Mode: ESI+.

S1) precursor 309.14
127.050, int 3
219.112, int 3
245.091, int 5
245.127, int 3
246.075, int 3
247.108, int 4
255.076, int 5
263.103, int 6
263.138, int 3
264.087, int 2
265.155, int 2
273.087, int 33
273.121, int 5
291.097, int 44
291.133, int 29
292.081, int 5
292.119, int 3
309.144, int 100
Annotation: Fragments with one fitting formula: 127.050 C5H7N2O2+. Retention time: 1.5 min.

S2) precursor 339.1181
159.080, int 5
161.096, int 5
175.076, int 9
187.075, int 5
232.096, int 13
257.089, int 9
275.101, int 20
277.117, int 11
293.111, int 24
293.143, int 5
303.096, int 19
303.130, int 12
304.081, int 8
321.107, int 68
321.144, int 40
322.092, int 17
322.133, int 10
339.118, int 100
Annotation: Fragments with one fitting formula: 159.080 C11H11O+. Retention time: 1.5 min.

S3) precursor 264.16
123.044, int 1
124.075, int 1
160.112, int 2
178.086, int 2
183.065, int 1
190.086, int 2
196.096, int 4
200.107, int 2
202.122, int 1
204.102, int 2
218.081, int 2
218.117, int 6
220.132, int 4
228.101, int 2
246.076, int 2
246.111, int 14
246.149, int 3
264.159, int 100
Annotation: Fragments with one fitting formula: 160.112 C11H14N+, 124.075 C7H10NO+, 123.044 C7H7O2+. Retention time: 1.7 min.

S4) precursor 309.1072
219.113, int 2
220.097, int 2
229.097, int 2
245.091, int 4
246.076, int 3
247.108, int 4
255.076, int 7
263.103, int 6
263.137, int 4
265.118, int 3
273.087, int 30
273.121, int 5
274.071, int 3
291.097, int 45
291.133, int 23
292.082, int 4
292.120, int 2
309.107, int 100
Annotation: Unassigned. Retention time: 1.4 min.

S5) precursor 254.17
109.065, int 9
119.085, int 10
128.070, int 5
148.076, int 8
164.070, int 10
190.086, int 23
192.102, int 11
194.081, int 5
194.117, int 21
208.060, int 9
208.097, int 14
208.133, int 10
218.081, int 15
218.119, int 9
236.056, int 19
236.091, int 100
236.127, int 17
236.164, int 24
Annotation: Fragments with one fitting formula: 119.085 C9H11+. Retention time: 1.4 min.

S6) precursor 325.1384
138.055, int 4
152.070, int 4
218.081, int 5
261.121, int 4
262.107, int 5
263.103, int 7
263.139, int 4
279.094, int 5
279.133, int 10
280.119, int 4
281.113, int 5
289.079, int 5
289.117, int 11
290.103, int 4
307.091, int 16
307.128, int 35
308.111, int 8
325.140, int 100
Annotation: Fragments with one fitting formula: 152.070 C8H10NO2+, 138.055 C7H8NO2+. Retention time: 1.5 min.

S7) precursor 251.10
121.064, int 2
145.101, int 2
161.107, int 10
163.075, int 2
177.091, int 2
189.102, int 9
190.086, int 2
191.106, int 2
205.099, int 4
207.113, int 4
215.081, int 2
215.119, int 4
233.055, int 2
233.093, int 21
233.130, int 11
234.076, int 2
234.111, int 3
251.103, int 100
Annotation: Fragments with one fitting formula: 121.064 C8H9O+. Retention time: 1.4 min.

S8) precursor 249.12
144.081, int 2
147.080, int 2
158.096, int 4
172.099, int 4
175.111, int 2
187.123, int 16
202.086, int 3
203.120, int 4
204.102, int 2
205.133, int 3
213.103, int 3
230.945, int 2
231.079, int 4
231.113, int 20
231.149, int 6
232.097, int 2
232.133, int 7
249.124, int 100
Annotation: Not annotated. Retention time: 1.5 min.

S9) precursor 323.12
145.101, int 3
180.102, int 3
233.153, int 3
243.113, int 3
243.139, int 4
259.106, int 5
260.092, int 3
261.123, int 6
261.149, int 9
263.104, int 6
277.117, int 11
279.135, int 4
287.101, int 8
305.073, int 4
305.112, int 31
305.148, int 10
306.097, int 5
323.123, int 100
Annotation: No annotation. Retention time: 1.6 min.

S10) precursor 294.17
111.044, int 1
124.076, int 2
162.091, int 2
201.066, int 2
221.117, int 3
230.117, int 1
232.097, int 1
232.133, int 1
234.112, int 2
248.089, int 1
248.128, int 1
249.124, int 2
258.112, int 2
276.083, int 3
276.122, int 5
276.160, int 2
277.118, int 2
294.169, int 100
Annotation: Fragments with one fitting formula: 124.076 C7H10NO+, 111.044 C6H7O2+. Retention time: 1.6 min.

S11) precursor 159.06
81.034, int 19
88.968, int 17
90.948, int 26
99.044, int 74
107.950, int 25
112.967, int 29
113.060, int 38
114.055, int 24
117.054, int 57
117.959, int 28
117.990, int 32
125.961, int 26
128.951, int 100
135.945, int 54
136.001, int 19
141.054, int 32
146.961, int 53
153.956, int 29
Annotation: Fragments with one fitting formula: 81.034 C5H5O+. Retention time: 1.5 min.

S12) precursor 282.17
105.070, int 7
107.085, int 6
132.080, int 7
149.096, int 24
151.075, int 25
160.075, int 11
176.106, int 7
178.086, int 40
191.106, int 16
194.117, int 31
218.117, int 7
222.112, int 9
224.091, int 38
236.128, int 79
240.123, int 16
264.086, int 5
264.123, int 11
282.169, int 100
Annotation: Fragments with one fitting formula: 149.096 C10H13O+, 132.080 C9H10N+, 107.085 C8H11+, 105.070 C8H9+. Retention time: 1.7 min.

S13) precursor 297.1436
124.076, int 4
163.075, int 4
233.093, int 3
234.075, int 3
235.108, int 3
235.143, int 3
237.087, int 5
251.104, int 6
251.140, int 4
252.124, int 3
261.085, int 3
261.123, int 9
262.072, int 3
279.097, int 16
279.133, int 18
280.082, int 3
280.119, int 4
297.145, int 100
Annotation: Fragments with one fitting formula: 124.076 C7H10NO+. Retention time: 1.5 min.

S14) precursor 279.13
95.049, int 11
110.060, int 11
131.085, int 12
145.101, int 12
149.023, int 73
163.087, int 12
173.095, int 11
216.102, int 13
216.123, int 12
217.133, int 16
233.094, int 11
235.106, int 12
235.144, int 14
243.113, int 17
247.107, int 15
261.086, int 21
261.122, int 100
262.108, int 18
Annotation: Fragments with one fitting formula: 110.060 C6H8NO+, 95.049 C6H7O+. Retention time: 1.4 min.

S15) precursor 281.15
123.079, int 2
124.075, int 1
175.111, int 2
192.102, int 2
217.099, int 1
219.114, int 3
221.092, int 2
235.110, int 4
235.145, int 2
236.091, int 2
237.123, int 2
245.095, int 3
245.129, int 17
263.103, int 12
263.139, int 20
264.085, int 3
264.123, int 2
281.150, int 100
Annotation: Fragments with one fitting formula: 124.075 C7H10NO+. Retention time: 1.7 min.

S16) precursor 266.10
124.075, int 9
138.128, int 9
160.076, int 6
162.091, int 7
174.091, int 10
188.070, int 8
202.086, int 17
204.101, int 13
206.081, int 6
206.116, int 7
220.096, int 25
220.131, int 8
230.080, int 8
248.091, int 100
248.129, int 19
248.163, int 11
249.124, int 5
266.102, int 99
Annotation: Fragments with one fitting formula: 138.128 C9H16N+, 124.075 C7H10NO+. Retention time: 1.6 min.

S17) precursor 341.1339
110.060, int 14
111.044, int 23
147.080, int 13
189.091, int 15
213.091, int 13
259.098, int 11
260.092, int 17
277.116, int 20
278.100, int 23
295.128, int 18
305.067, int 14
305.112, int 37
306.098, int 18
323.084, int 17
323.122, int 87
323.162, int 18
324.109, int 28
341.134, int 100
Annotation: Fragments with one fitting formula: 111.044 C6H7O2+, 110.060 C6H8NO+. Retention time: 1.7 min.

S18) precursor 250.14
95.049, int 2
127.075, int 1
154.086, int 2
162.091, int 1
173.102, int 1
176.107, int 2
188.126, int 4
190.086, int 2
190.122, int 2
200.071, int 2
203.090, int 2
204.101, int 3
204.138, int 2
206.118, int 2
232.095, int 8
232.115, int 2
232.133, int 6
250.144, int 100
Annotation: Fragments with one fitting formula: 154.086 C8H12NO2+, 127.075 C7H11O2+, 95.049 C6H7O+. Retention time: 1.7 min.

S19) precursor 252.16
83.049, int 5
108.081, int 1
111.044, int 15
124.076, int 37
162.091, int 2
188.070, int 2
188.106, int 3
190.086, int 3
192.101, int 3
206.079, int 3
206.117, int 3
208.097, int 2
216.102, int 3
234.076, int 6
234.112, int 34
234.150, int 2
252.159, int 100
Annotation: Fragments with one fitting formula: 124.076 C7H10NO+, 111.044 C6H7O2+, 83.049 C5H7O+. Retention time: 1.4 min.

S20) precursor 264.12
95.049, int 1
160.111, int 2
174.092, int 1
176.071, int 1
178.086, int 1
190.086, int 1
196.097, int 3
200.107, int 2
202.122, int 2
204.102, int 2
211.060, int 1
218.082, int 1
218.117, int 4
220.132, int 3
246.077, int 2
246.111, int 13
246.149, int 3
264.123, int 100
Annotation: Fragments with one fitting formula: 95.049 C6H7O+. Retention time: 1.7 min.

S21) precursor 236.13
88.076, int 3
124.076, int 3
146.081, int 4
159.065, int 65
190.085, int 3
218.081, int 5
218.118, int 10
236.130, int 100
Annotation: Fragments with one fitting formula: 146.081 C6H12NO3+, 88.076 C4H10NO+. Retention time: 1.6 min.

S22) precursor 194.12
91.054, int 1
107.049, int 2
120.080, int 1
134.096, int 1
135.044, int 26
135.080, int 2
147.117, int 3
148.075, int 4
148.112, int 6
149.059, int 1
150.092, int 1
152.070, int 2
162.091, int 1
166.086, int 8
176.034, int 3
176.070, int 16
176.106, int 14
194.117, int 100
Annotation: No annotation. Retention time: 1.6 min.

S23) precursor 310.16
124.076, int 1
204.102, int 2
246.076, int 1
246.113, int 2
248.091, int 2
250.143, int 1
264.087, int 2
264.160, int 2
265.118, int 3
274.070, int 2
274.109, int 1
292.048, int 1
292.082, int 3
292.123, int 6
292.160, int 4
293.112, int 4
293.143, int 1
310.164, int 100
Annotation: Fragments with one fitting formula: 124.076 C7H10NO+. Retention time: 1.6 min.

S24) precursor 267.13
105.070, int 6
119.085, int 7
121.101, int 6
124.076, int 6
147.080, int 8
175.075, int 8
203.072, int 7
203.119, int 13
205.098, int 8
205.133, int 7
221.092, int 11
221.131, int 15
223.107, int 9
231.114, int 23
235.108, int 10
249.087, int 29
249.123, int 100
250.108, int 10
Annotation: Probably not a sample metabolite as such: calcium adduct ion, CaC10H27O3S+. Estimated probability 0.58. Retention time: 1.4 min.

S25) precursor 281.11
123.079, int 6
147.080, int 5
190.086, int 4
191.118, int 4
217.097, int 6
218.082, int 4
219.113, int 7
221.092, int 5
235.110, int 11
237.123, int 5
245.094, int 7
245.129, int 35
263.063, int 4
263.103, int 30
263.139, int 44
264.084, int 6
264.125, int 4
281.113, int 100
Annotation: No confident match or formula. Retention time: 1.6 min.
